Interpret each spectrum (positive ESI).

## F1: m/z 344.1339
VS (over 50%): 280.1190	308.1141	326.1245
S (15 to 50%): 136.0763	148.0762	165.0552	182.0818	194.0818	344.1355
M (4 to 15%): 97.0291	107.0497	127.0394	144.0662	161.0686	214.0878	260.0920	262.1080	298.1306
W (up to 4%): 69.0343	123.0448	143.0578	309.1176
[M+H]+ of C15H21NO8; probably N-Fructosyl tyrosine, O=C(O)C(Cc1ccc(O)cc1)NCC1(O)OC(CO)C(O)C1O or a near isomer. Class: Carboxylic acids and derivatives. Confidence 0.81. It comes off at 4.1 min.
Peak formulas, by exact mass: m/z 97.0291 C5H5O2+; m/z 107.0497 C7H7O+; m/z 127.0394 C6H7O3+; m/z 136.0763 C8H10NO+; m/z 144.0662 C6H10NO3+; m/z 148.0762 C9H10NO+; m/z 165.0552 C9H9O3+; m/z 182.0818 C9H12NO3+; m/z 194.0818 C10H12NO3+; m/z 214.0878 C13H12NO2+; m/z 260.0920 C14H14NO4+ (loss of CH8O4); m/z 262.1080 C14H16NO4+ (loss of CH6O4); m/z 280.1190 C14H18NO5+ (loss of CH2O2 + H2O); m/z 298.1306 C14H20NO6+ (loss of CH2O2); m/z 308.1141 C15H18NO6+ (loss of 2 H2O); m/z 326.1245 C15H20NO7+ (loss of H2O); m/z 344.1355 C15H22NO8+ precursor
Ranked candidates for C15H21NO8 [M+H]+: N-(1-deoxy-fructopyranos-1-yl)-tyrosine betaine, O=C(O)C(Cc1ccc(O)cc1)NCC1(O)OCC(O)C(O)C1O, p=0.18; N-Fructosyl tyrosine, O=C(O)C(Cc1ccc(O)cc1)NCC1(O)OC(CO)C(O)C1O, p=0.17; O=C(O)C(Cc1ccc(O)cc1)NCC(=O)C(O)C(O)C(O)CO, p=0.03; other, p=0.62

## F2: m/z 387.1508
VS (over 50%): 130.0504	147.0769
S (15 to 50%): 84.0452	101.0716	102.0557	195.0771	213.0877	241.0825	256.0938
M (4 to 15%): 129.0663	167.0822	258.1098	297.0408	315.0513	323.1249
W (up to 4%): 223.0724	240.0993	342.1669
Ion formula C15H23N4O8+; adduct and structure open. Confidence 0.99. It comes off at 4.1 min.
Peak formulas, by exact mass: m/z 84.0452 C4H6NO+; m/z 101.0716 C4H9N2O+; m/z 102.0557 C4H8NO2+; m/z 129.0663 C5H9N2O2+; m/z 130.0504 C5H8NO3+; m/z 147.0769 C5H11N2O3+; m/z 167.0822 C8H11N2O2+; m/z 195.0771 C9H11N2O3+; m/z 213.0877 C9H13N2O4+; m/z 241.0825 C10H13N2O5+; m/z 256.0938 C10H14N3O5+; m/z 258.1098 C10H16N3O5+
Ranked candidates: Glu-Glu-Gln, NC(=O)CCC(NC(=O)C(CCC(=O)O)NC(=O)C(N)CCC(=O)O)C(=O)O as [M+H-H2O]+, p=0.20; NC(=O)CCC(NC(=O)C(CCC(=O)O)NC(=O)C1CCC(=O)N1)C(=O)O as [M+H]+ (in silico), p=0.09; other, p=0.71

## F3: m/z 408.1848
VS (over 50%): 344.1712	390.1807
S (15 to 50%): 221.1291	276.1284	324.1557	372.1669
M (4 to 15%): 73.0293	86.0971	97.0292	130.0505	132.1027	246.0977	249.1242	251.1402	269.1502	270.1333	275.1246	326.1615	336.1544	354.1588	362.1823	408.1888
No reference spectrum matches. Formula: undetermined. Neutral losses: CH2O2 + H2O to 344.1712. Fragments with one fitting formula: 132.1027 C6H14NO2+, 130.0505 C5H8NO3+, 97.0292 C5H5O2+, 86.0971 C5H12N+, 73.0293 C3H5O2+. It comes off at 4.1 min.

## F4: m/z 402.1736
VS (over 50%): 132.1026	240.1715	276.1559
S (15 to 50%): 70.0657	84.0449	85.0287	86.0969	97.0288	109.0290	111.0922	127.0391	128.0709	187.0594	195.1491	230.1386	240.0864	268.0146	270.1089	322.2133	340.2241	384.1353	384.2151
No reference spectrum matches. Formula: undetermined. Fragments with one fitting formula: 132.1026 C6H14NO2+, 128.0709 C6H10NO2+, 111.0922 C6H11N2+, 109.0290 C6H5O2+, 97.0288 C5H5O2+, 86.0969 C5H12N+, 85.0287 C4H5O2+, 84.0449 C4H6NO+, 70.0657 C4H8N+. Commonly read as 86.0969 (leucine or isoleucine immonium), 84.0449 (glutamate or glutamine fragment), 70.0657 (proline immonium), though other structures fit. It comes off at 4.1 min.

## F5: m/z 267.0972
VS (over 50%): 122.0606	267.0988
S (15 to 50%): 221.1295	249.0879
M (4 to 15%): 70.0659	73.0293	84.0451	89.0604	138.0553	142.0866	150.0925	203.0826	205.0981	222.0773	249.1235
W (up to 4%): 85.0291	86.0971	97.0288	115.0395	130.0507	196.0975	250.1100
Ion C12H15N2O5+, likely [M+H]+ of C12H14N2O5; structure open. Confidence 0.78. It comes off at 4.1 min.
Peak formulas, by exact mass: m/z 70.0659 C4H8N+; m/z 73.0293 C3H5O2+; m/z 84.0451 C4H6NO+; m/z 85.0291 C4H5O2+; m/z 89.0604 C4H9O2+; m/z 97.0288 C5H5O2+; m/z 115.0395 C5H7O3+; m/z 122.0606 C7H8NO+; m/z 130.0507 C5H8NO3+; m/z 138.0553 C7H8NO2+; m/z 142.0866 C7H12NO2+; m/z 150.0925 C9H12NO+; m/z 196.0975 C10H14NO3+ (loss of C2HNO2); m/z 203.0826 C11H11N2O2+ (loss of CH2O2 + H2O); m/z 205.0981 C11H13N2O2+ (loss of CH2O3); m/z 222.0773 C11H12NO4+ (loss of CH3NO); m/z 249.0879 C12H13N2O4+ (loss of H2O); m/z 267.0988 C12H15N2O5+ precursor

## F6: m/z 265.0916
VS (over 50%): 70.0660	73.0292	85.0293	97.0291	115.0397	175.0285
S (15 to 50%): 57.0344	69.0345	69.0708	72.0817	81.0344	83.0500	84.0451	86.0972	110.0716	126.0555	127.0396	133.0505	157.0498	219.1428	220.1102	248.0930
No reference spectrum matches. Formula: undetermined. Neutral losses: C5H8O4 to 133.0505, C6H12O6 to 85.0293. Fragments with one fitting formula: 133.0505 C5H9O4+, 127.0396 C6H7O3+, 126.0555 C6H8NO2+, 115.0397 C5H7O3+, 110.0716 C5H8N3+, 97.0291 C5H5O2+, 86.0972 C5H12N+, 85.0293 C4H5O2+, 84.0451 C4H6NO+, 83.0500 C5H7O+, 81.0344 C5H5O+, 73.0292 C3H5O2+, 72.0817 C4H10N+, 70.0660 C4H8N+, 69.0708 C5H9+, 57.0344 C3H5O+. Commonly read as 110.0716 (histidine immonium), 86.0972 (leucine or isoleucine immonium), 84.0451 (glutamate or glutamine fragment), though other structures fit. It comes off at 4.1 min.

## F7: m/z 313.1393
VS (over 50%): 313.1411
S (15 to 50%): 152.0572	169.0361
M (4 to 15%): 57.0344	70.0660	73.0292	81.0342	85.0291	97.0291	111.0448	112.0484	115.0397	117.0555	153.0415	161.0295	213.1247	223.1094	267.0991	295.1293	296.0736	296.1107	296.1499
Tentative composition C14H21N2O6+. This ion alone may not settle the call. It comes off at 4.1 min.

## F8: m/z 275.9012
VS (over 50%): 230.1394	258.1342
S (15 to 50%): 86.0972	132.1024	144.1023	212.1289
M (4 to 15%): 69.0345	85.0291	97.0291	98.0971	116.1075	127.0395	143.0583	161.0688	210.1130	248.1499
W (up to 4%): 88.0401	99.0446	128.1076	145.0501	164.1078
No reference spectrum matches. Formula: undetermined. It comes off at 4.1 min.

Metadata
Source given for the study: cereal vinegar sediment (food)
Mass spectrometer: Q Exactive HF-X
Run details: material: cereal vinegar sediment; method: positive mode, HSS T3, Q Exactive HF-X; extract: 80% methanol
Project: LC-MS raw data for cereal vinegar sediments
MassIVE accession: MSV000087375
